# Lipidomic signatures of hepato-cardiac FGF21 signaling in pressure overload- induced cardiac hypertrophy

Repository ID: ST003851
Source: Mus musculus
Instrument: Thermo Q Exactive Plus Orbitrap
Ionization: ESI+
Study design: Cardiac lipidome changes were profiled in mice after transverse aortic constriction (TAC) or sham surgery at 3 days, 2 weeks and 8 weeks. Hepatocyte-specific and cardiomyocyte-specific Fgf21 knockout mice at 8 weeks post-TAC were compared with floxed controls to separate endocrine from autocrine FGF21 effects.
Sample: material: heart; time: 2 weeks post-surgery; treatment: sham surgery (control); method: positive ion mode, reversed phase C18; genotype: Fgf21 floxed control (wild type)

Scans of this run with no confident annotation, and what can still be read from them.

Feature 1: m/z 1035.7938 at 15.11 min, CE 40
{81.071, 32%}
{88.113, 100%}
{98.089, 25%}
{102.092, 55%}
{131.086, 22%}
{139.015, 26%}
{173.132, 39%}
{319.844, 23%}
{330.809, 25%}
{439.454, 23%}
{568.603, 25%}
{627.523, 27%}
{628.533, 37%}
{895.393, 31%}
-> Low-mass fragments fit 173.132 C13H17+, 131.086 C10H11+, 88.113 C5H14N+, 81.071 C6H9+. The spectrum may be mixed.

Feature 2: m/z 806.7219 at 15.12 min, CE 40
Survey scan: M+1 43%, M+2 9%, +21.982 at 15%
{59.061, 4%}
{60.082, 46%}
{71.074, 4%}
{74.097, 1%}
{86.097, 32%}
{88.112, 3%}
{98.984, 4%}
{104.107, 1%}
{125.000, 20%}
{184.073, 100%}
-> Low-mass fragments fit 86.097 C5H12N+, 60.082 C3H10N+.

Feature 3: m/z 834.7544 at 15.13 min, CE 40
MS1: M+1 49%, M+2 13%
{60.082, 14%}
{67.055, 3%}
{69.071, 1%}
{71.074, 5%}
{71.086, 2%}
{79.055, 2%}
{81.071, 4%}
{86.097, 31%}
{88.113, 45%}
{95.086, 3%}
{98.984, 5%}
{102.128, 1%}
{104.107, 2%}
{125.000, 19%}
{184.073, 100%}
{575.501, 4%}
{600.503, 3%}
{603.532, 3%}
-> Low-mass fragments fit 88.113 C5H14N+, 86.097 C5H12N+, 60.082 C3H10N+.

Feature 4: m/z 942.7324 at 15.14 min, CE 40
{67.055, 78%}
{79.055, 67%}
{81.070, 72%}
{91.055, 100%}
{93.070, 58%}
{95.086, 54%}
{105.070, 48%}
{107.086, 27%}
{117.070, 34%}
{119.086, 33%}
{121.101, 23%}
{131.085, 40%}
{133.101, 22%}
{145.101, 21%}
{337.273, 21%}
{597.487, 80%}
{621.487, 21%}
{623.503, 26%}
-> Ion formula probably C61H98NO6+. The spectrum may be mixed.

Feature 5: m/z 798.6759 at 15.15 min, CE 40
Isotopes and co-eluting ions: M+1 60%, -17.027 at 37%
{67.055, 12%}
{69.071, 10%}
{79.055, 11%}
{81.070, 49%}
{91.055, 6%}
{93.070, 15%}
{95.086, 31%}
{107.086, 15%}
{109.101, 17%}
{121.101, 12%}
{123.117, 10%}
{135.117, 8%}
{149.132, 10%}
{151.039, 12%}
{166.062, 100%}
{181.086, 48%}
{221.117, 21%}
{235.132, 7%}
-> Low-mass fragments fit 149.132 C11H17+, 135.117 C10H15+, 123.117 C9H15+, 121.101 C9H13+, 109.101 C8H13+, 107.086 C8H11+, 95.086 C7H11+, 93.070 C7H9+, 91.055 C7H7+, 81.070 C6H9+, 79.055 C6H7+, 69.071 C5H9+, 67.055 C5H7+.

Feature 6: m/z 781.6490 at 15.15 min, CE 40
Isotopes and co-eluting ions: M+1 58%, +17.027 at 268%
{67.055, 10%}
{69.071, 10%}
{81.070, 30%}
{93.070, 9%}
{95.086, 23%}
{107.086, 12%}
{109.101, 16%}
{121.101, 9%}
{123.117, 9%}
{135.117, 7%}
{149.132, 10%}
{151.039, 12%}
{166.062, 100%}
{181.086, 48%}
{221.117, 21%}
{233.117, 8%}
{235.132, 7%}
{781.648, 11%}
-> Low-mass fragments fit 149.132 C11H17+, 135.117 C10H15+, 123.117 C9H15+, 121.101 C9H13+, 109.101 C8H13+, 107.086 C8H11+, 95.086 C7H11+, 93.070 C7H9+, 81.070 C6H9+, 69.071 C5H9+, 67.055 C5H7+.

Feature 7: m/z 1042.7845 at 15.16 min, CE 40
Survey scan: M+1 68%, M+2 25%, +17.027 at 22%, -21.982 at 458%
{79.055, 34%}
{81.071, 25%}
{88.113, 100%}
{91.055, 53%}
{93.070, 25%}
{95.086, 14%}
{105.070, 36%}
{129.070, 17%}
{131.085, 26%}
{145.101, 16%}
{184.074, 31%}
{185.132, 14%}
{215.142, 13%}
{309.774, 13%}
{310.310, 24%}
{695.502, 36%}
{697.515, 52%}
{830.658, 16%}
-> Low-mass fragments fit 145.101 C11H13+, 131.085 C10H11+, 129.070 C10H9+, 105.070 C8H9+, 95.086 C7H11+, 93.070 C7H9+, 91.055 C7H7+, 88.113 C5H14N+, 81.071 C6H9+, 79.055 C6H7+. Often a marker: 91.055 (benzyl or tropylium); isomers are possible.

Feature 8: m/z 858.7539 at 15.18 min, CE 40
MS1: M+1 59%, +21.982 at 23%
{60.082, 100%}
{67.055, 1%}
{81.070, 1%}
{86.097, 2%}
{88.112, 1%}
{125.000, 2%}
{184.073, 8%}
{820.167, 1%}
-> Ion formula probably C54H100NO6+. This spectrum alone may not be enough to confirm it. Estimated probability 0.78.

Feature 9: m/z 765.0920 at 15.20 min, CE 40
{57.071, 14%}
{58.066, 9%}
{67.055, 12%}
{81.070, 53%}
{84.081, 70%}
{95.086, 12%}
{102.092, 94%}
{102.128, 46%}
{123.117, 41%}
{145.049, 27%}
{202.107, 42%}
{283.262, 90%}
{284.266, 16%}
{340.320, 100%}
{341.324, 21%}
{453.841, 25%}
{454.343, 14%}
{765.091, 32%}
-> Low-mass fragments fit 123.117 C9H15+, 102.128 C6H16N+, 95.086 C7H11+, 84.081 C5H10N+, 81.070 C6H9+, 67.055 C5H7+, 58.066 C3H8N+, 57.071 C4H9+. Often a marker: 84.081 (lysine or pipecolate immonium); isomers are possible. The spectrum may be mixed.

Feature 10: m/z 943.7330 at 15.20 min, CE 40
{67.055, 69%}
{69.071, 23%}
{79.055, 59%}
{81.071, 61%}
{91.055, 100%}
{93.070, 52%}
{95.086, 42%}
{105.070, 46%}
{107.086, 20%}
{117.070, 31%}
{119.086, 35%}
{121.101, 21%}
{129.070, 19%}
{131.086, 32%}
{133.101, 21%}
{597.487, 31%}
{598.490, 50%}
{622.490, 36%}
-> Low-mass fragments fit 133.101 C10H13+, 131.086 C10H11+, 129.070 C10H9+, 121.101 C9H13+, 119.086 C9H11+, 117.070 C9H9+, 107.086 C8H11+, 105.070 C8H9+, 95.086 C7H11+, 93.070 C7H9+, 91.055 C7H7+, 81.071 C6H9+, 79.055 C6H7+, 69.071 C5H9+, 67.055 C5H7+. Often a marker: 91.055 (benzyl or tropylium); isomers are possible. The spectrum may be mixed.

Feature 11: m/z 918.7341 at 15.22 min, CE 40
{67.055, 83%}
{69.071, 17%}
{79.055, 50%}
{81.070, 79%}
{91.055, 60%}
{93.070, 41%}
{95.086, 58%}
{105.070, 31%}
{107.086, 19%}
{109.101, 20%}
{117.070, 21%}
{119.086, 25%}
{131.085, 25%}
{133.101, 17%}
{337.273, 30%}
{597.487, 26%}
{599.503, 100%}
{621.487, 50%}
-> Low-mass fragments fit 133.101 C10H13+, 131.085 C10H11+, 119.086 C9H11+, 117.070 C9H9+, 109.101 C8H13+, 107.086 C8H11+, 105.070 C8H9+, 95.086 C7H11+, 93.070 C7H9+, 91.055 C7H7+, 81.070 C6H9+, 79.055 C6H7+, 69.071 C5H9+, 67.055 C5H7+. Often a marker: 91.055 (benzyl or tropylium); isomers are possible. The spectrum may be mixed.

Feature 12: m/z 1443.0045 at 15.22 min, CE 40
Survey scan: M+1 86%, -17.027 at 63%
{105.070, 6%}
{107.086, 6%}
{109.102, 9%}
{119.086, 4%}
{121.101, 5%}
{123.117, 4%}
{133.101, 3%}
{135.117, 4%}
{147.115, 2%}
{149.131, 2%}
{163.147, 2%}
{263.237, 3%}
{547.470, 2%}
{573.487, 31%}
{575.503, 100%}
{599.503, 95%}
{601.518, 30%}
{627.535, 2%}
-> Ion formula probably C79H146NO17P2+. Much of the strong signal is not assigned to this ion.

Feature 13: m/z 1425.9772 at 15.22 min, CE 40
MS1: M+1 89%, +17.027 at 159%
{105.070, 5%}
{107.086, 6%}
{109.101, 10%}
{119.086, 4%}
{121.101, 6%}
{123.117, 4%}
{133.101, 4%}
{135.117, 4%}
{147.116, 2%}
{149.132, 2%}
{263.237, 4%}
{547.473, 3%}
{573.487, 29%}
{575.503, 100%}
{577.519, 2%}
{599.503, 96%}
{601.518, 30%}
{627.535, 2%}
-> Ion formula C79H143O17P2+; adduct and structure open. Much of the strong signal is not assigned to this ion.

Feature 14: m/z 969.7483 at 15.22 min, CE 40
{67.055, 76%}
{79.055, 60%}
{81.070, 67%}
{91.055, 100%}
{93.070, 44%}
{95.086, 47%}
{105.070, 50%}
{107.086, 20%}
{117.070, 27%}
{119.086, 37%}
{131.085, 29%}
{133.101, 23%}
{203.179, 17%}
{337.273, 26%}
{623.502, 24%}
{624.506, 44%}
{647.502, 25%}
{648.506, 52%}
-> Low-mass fragments fit 133.101 C10H13+, 131.085 C10H11+, 119.086 C9H11+, 117.070 C9H9+, 107.086 C8H11+, 105.070 C8H9+, 95.086 C7H11+, 93.070 C7H9+, 91.055 C7H7+, 81.070 C6H9+, 79.055 C6H7+, 67.055 C5H7+. Often a marker: 91.055 (benzyl or tropylium); isomers are possible. The spectrum may be mixed.

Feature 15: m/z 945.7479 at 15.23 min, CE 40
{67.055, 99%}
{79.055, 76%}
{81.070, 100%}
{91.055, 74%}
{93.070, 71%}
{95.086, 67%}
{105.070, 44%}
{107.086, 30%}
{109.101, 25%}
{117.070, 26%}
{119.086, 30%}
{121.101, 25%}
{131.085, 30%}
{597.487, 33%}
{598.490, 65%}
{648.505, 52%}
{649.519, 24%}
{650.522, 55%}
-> Low-mass fragments fit 131.085 C10H11+, 121.101 C9H13+, 119.086 C9H11+, 117.070 C9H9+, 109.101 C8H13+, 107.086 C8H11+, 105.070 C8H9+, 95.086 C7H11+, 93.070 C7H9+, 91.055 C7H7+, 81.070 C6H9+, 79.055 C6H7+, 67.055 C5H7+. Often a marker: 91.055 (benzyl or tropylium); isomers are possible. The spectrum may be mixed.
